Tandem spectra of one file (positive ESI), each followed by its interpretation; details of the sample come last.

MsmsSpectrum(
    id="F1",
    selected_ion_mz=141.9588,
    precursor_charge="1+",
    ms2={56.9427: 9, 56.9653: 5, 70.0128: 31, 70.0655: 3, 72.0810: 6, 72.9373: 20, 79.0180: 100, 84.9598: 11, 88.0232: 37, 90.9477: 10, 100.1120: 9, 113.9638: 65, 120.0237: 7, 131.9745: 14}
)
Reads as inorganic or metal-containing ion. Confidence 0.80. Eluted at 288 s.

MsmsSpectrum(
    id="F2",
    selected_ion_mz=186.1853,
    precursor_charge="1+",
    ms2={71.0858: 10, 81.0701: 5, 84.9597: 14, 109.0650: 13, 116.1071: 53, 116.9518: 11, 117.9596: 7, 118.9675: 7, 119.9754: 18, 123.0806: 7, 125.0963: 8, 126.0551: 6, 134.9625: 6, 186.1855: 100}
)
C11H24NO+; most likely C11H23NO as [M+H]+. No structure assigned. Eluted at 290 s.

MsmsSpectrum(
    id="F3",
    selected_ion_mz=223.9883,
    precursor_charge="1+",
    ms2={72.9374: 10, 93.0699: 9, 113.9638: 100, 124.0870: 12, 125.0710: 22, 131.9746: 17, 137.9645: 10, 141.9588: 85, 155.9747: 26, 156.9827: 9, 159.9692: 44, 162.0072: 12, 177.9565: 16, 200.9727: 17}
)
Reads as inorganic or metal-containing ion. Confidence 0.80. Eluted at 293 s.

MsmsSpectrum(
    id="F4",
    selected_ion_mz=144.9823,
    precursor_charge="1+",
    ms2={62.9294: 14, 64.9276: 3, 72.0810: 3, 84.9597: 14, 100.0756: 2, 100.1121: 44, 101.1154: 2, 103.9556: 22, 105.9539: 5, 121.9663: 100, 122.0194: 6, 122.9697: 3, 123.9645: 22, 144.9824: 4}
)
Reads as inorganic or metal-containing ion. Confidence 0.80. Eluted at 294 s.

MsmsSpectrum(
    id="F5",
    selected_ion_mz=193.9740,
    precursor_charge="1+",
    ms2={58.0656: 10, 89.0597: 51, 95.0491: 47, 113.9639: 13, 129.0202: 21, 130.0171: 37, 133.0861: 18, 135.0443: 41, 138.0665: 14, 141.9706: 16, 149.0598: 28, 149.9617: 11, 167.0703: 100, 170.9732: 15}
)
No confident match or formula. Eluted at 294 s.

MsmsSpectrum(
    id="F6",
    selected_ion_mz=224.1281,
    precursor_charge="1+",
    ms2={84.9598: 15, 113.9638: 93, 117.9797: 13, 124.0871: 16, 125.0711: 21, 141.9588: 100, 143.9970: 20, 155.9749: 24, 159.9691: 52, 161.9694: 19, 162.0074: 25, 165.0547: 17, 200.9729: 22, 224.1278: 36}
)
Best ion formula, uncertain: C12H18NO3+. This spectrum alone may not be enough to confirm it. Some main peaks are unassigned, so the spectrum may be mixed. Eluted at 296 s.

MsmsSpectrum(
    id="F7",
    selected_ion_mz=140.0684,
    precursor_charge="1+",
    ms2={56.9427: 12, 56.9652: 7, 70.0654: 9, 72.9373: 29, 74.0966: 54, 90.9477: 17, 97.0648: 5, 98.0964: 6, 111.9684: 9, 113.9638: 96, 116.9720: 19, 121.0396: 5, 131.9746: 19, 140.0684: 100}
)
Best ion formula, uncertain: C5H11NNaO2+. This spectrum alone may not be enough to confirm it. Some main peaks are unassigned, so the spectrum may be mixed. Eluted at 296 s.

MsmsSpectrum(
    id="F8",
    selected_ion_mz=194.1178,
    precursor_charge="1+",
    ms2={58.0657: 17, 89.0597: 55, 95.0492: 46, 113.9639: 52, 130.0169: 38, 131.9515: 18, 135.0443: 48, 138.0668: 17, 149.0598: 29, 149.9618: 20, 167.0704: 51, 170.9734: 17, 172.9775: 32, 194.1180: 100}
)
C11H16NO2+; most likely C11H15NO2 as [M+H]+. No structure assigned. Eluted at 297 s.
